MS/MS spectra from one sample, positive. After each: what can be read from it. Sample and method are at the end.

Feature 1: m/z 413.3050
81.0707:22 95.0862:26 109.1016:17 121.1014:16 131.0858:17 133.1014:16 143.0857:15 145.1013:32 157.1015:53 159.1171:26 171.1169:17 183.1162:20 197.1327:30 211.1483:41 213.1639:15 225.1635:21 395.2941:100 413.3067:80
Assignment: Ion C27H41O3+, likely [M+H-2H2O]+ of C27H44O5; structure open. Class: Steroids and steroid derivatives. RT 5.4 min.
Annotated peaks: 81.0707 C6H9+; 95.0862 C7H11+; 109.1016 C8H13+; 131.0858 C10H11+; 143.0857 C11H11+; 145.1013 C11H13+; 157.1015 C12H13+; 159.1171 C12H15+; 171.1169 C13H15+; 197.1327 C15H17+; 211.1483 C16H19+; 213.1639 C16H21+; 225.1635 C17H21+; 395.2941 C27H39O2+ (H2O lost); 413.3067 C27H41O3+ (precursor)

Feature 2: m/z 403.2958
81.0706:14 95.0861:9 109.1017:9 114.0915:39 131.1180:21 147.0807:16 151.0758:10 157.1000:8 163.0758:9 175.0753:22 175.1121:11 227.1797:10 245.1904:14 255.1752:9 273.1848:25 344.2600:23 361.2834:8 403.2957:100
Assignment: Ranked ion formulas (unconfirmed): C24H39N2O3+, score 0.62. The first would be C24H38N2O3 as [M+H]+. If C24H39N2O3+: main product ions: 344.2600 C22H34NO2+, 273.1848 C18H25O2+, 255.1752 C18H23O+, 245.1904 C17H25O+, 227.1797 C17H23+, 175.1121 C12H15O+, 175.0753 C11H11O2+, 163.0758 C10H11O2+, 151.0758 C9H11O2+, 147.0807 C10H11O+, 131.1180 C6H15N2O+, 114.0915 C6H12NO+, 109.1017 C8H13+, 95.0861 C7H11+, 81.0706 C6H9+. RT 5.5 min.

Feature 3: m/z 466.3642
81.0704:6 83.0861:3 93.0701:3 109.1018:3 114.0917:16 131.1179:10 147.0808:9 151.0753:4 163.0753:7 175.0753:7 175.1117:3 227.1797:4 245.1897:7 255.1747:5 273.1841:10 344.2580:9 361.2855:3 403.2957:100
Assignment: Small ions: 131.1179 C6H15N2O+, 114.0917 C6H12NO+, 81.0704 C6H9+. Ranked ion formulas (unconfirmed): C26H48N3O4+, score 0.34. RT 5.5 min.

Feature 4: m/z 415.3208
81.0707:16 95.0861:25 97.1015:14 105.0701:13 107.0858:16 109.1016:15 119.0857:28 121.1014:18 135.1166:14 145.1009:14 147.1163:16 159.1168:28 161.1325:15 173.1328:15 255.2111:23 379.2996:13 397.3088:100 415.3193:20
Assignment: The ion is C27H43O3+. RT 5.6 min.
Annotated peaks: 81.0707 C6H9+; 95.0861 C7H11+; 97.1015 C7H13+; 105.0701 C8H9+; 107.0858 C8H11+; 109.1016 C8H13+; 119.0857 C9H11+; 145.1009 C11H13+; 159.1168 C12H15+; 161.1325 C12H17+; 173.1328 C13H17+; 255.2111 C19H27+; 379.2996 C27H39O+ (2 H2O lost); 415.3193 C27H43O3+ (precursor)

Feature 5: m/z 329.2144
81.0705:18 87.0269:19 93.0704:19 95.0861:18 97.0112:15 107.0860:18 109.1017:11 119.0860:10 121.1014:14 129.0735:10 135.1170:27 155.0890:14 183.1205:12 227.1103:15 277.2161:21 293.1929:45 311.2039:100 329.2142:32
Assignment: Tentative composition C18H33O3S+. RT 5.7 min.
Annotated peaks: 81.0705 C6H9+; 87.0269 C4H7S+; 93.0704 C7H9+; 95.0861 C7H11+; 97.0112 C5H5S+; 107.0860 C8H11+; 109.1017 C8H13+; 119.0860 C9H11+; 129.0735 C7H13S+; 155.0890 C9H15S+; 183.1205 C11H19S+; 227.1103 C12H19O2S+; 277.2161 C18H29O2+ (H4OS lost); 311.2039 C18H31O2S+ (H2O lost); 329.2142 C18H33O3S+ (precursor)

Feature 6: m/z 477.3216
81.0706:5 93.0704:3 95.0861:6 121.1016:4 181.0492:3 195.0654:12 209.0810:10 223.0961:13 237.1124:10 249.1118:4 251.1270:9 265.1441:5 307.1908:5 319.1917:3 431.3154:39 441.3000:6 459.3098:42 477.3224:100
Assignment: The ion is C28H45O6+. RT 5.7 min.
Annotated peaks: 81.0706 C6H9+; 93.0704 C7H9+; 95.0861 C7H11+; 181.0492 C9H9O4+; 195.0654 C10H11O4+; 209.0810 C11H13O4+; 223.0961 C12H15O4+; 237.1124 C13H17O4+; 249.1118 C14H17O4+; 265.1441 C15H21O4+; 307.1908 C18H27O4+; 319.1917 C19H27O4+; 431.3154 C27H43O4+ (CH2O2 lost); 441.3000 C28H41O4+ (2 H2O lost); 477.3224 C28H45O6+ (precursor)

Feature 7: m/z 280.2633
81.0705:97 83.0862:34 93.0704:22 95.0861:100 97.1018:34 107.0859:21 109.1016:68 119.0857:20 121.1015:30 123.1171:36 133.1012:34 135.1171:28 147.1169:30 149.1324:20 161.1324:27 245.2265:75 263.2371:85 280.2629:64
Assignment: Probably FA 18:2 amide, C18H33NO, as [M+H]+. RT 5.9 min.
Annotated peaks: 81.0705 C6H9+; 83.0862 C6H11+; 93.0704 C7H9+; 95.0861 C7H11+; 97.1018 C7H13+; 107.0859 C8H11+; 109.1016 C8H13+; 119.0857 C9H11+; 123.1171 C9H15+; 149.1324 C11H17+; 245.2265 C18H29+ (H2O + NH3 lost); 263.2371 C18H31O+ (NH3 lost); 280.2629 C18H34NO+ (precursor)

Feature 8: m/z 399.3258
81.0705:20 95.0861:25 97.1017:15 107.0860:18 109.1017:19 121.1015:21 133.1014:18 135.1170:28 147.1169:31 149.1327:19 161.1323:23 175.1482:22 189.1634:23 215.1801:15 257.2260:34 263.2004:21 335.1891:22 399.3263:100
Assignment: Ion C27H43O2+, likely [M+H-2H2O]+ of C27H46O4; structure open. Class: Steroids and steroid derivatives. RT 6.0 min.
Annotated peaks: 81.0705 C6H9+; 95.0861 C7H11+; 97.1017 C7H13+; 107.0860 C8H11+; 109.1017 C8H13+; 149.1327 C11H17+; 161.1323 C12H17+; 175.1482 C13H19+; 189.1634 C14H21+; 215.1801 C16H23+; 257.2260 C19H29+; 263.2004 C17H27O2+; 399.3263 C27H43O2+ (precursor)
Structure candidates, most likely first: 3beta,7beta-Dihydroxy-5beta-cholestan-26-oic acid, CC(CCCC(C)C1CCC2C3C(O)CC4CC(O)CCC4(C)C3CCC12C)C(=O)O as [M+H-2H2O]+ 0.21; 3-hydroxy-5-cholestenoic acid, CC(CCCC(C)C1CCC2C3CC=C4CC(O)CCC4(C)C3CCC12C)C(=O)O as [M+H-H2O]+ 0.20; something else 0.59

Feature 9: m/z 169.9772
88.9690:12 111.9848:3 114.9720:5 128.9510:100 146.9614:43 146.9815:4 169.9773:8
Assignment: Likely inorganic or metal-containing ion. RT 6.0 min.

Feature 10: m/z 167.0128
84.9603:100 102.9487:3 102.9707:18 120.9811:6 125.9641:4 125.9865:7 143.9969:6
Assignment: Likely inorganic or metal-containing ion. RT 6.2 min.

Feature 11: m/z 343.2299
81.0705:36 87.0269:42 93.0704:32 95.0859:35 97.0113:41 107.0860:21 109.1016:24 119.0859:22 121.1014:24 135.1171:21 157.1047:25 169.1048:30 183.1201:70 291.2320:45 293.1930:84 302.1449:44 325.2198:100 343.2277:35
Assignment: Precursor loses H2O to 325.2198. Small ions: 119.0859 C9H11+, 109.1016 C8H13+, 107.0860 C8H11+, 95.0859 C7H11+, 93.0704 C7H9+, 81.0705 C6H9+. RT 6.6 min.

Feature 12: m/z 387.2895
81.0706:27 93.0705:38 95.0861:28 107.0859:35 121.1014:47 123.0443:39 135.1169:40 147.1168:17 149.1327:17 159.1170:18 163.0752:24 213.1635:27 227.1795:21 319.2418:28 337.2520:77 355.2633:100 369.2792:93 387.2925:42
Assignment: [M+H-2H2O]+ of C25H42O5; a weak lead is Cholic Acid, Methyl Ester, COC(=O)CCC(C)C1CCC2C3C(O)CC4CC(O)CCC4(C)C3CC(O)C12C or something close to it. Class: Steroids and steroid derivatives. RT 6.6 min.
Annotated peaks: 81.0706 C6H9+; 93.0705 C7H9+; 95.0861 C7H11+; 107.0859 C8H11+; 123.0443 C7H7O2+; 149.1327 C11H17+; 159.1170 C12H15+; 163.0752 C10H11O2+; 213.1635 C16H21+; 227.1795 C17H23+; 319.2418 C24H31+ (CH8O3 lost); 355.2633 C24H35O2+ (CH4O lost); 369.2792 C25H37O2+ (H2O lost); 387.2925 C25H39O3+ (precursor)

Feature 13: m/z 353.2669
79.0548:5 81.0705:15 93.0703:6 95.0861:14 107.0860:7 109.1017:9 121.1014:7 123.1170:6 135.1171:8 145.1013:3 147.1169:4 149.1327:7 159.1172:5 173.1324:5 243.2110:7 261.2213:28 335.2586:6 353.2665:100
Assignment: Small ions: 149.1327 C11H17+, 145.1013 C11H13+, 123.1170 C9H15+, 109.1017 C8H13+, 107.0860 C8H11+, 95.0861 C7H11+, 93.0703 C7H9+, 81.0705 C6H9+, 79.0548 C6H7+. RT 6.6 min.

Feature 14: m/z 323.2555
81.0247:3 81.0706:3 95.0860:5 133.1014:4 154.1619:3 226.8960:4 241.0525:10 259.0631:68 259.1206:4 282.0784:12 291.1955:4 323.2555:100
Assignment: The ion is C18H36NaO3+. Another ion of the same compound would help confirm this. RT 6.7 min.

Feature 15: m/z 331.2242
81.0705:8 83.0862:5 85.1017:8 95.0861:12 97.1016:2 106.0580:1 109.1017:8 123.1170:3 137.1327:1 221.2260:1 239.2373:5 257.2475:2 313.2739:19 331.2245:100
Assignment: Tentative composition C19H32NaO3+. Another ion of the same compound would help confirm this. RT 7.3 min.
Annotated peaks: 81.0705 C6H9+; 83.0862 C6H11+; 85.1017 C6H13+; 95.0861 C7H11+; 97.1016 C7H13+; 109.1017 C8H13+; 123.1170 C9H15+; 137.1327 C10H17+; 221.2260 C16H29+; 239.2373 C16H31O+ (C3HNaO2 lost); 331.2245 C19H32NaO3+ (precursor)

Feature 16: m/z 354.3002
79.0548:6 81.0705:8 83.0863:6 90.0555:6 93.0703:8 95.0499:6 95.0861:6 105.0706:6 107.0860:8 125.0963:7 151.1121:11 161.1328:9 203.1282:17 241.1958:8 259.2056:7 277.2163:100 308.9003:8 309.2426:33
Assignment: Tentatively the lipid FA 21:3;O (C21H36O3, [M+NH4]+). RT 7.3 min.
Annotated peaks: 79.0548 C6H7+; 81.0705 C6H9+; 83.0863 C6H11+; 93.0703 C7H9+; 95.0499 C6H7O+; 95.0861 C7H11+; 105.0706 C8H9+; 107.0860 C8H11+; 125.0963 C8H13O+; 151.1121 C10H15O+; 161.1328 C12H17+; 241.1958 C18H25+; 259.2056 C18H27O+ (C3H13NO2 lost); 277.2163 C18H29O2+ (C3H11NO lost); 309.2426 C19H33O3+ (C2H7N lost)

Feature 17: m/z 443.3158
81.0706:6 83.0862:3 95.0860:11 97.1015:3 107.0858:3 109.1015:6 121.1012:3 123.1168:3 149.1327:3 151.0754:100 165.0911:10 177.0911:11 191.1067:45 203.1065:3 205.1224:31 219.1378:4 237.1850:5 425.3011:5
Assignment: [M+H]+ of C28H42O4; a weak lead is CC(=CCCC1(C)CCc2c(C)c(O)cc(C)c2O1)CCC=C(C)CCCC(C)C(=O)O or something close to it. Class: Prenol lipids. RT 7.3 min.
Annotated peaks: 81.0706 C6H9+; 95.0860 C7H11+; 109.1015 C8H13+; 151.0754 C9H11O2+; 165.0911 C10H13O2+; 177.0911 C11H13O2+; 191.1067 C12H15O2+; 205.1224 C13H17O2+; 219.1378 C14H19O2+; 237.1850 C15H25O2+
Structure candidates for C28H42O4 [M+H]+, most likely first: CC(=CCCC1(C)CCc2c(C)c(O)cc(C)c2O1)CCC=C(C)CCCC(C)C(=O)O 0.08; COc1cc(C)c2c(c1)CCC(C)(CCC=C(C)CCC=C(C)CCCC(C)C(=O)O)O2 0.08; CC(=CCCC1(C)CCc2cc(O)c(C)c(C)c2O1)CCC=C(C)CCCC(C)C(=O)O (in silico) 0.07; COC(=O)C(C)CCCC(C)=CCCC(C)=CCCC1(C)CCc2cc(O)cc(C)c2O1 0.04; something else 0.73

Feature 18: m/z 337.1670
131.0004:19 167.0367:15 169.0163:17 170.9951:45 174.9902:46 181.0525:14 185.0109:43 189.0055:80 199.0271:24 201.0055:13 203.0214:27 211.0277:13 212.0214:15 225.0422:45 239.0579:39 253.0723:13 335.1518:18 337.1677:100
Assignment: Likely metal adduct ion. RT 7.5 min.

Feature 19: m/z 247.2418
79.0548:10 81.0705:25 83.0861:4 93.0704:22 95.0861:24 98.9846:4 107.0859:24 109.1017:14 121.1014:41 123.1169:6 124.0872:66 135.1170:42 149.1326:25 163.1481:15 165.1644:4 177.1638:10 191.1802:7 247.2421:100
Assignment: The ion is C18H31+. RT 7.5 min.
Annotated peaks: 79.0548 C6H7+; 81.0705 C6H9+; 83.0861 C6H11+; 93.0704 C7H9+; 95.0861 C7H11+; 107.0859 C8H11+; 109.1017 C8H13+; 123.1169 C9H15+; 149.1326 C11H17+ (C7H14 lost); 163.1481 C12H19+ (C6H12 lost); 165.1644 C12H21+ (C6H10 lost); 177.1638 C13H21+ (C5H10 lost); 191.1802 C14H23+ (C4H8 lost); 247.2421 C18H31+ (precursor)

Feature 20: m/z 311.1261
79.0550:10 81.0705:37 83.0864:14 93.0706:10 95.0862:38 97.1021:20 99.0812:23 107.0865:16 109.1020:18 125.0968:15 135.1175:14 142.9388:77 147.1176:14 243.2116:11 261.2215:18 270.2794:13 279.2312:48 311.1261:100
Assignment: Small ions: 125.0968 C8H13O+, 99.0812 C6H11O+, 95.0862 C7H11+, 81.0705 C6H9+. RT 7.5 min.

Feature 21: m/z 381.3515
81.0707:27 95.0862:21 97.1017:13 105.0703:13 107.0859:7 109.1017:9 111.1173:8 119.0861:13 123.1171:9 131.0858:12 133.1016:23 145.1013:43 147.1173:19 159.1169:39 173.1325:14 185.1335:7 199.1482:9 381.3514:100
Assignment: Ion C28H45+, likely [M+H-2H2O]+ of C28H48O2; structure open. Class: Steroids and steroid derivatives. RT 8.1 min.
Annotated peaks: 81.0707 C6H9+; 95.0862 C7H11+; 97.1017 C7H13+; 105.0703 C8H9+; 107.0859 C8H11+; 109.1017 C8H13+; 111.1173 C8H15+; 119.0861 C9H11+; 123.1171 C9H15+; 131.0858 C10H11+; 145.1013 C11H13+; 159.1169 C12H15+; 173.1325 C13H17+; 185.1335 C14H17+; 199.1482 C15H19+; 381.3514 C28H45+ (precursor)
Structure candidates for C28H48O2 [M+H-2H2O]+, most likely first: CC(C)C(C)CCC(C)C1CCC2C3C(O)C=C4CC(O)CCC4(C)C3CCC12C 0.10; something else 0.90

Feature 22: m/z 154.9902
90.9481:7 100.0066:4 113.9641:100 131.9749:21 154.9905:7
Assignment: Likely inorganic or metal-containing ion. RT 8.6 min.

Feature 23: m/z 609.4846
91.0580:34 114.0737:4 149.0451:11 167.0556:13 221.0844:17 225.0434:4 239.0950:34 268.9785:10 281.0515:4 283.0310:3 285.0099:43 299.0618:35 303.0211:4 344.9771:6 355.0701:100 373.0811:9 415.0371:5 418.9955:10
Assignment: Likely siloxane background ion. RT 10.2 min.

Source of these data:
Sample origin: Mus musculus
Mass spectrometer: Q Exactive
Treatment: iron-supplemented diet (0.6% Fe)
Extract: methanol-water (4:1)
Method: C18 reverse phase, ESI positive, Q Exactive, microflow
Health: healthy
Diet phase: returned to normal diet
Material: feces
Time: day 4
Data set: 09182020 Mouse diet study microflow
Tags: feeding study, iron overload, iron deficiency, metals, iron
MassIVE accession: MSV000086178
